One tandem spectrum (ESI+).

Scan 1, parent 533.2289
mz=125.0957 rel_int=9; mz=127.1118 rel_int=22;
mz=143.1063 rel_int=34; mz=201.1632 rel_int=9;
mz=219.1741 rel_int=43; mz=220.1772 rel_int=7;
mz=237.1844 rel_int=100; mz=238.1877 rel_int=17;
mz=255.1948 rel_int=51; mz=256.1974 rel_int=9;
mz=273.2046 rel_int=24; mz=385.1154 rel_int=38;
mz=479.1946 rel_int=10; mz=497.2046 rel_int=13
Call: Precursor loses 2 H2O to 497.2046, 3 H2O to 479.1946. Candidate ion formulas, none certain: C30H33N2O7+ (score 0.62, explains 89%). The first would be C30H32N2O7 as [M+H]+. Under C30H33N2O7+: peaks explained: 237.1844 C15H25O2+, 219.1741 C15H23O+. Eluted at 22 s.

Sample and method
Source given for the study: eudicotyledons
MS platform: Maxis II q-TOF
Preparation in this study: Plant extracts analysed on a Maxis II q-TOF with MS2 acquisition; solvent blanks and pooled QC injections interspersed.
Material: stem
Project: Various plant parts
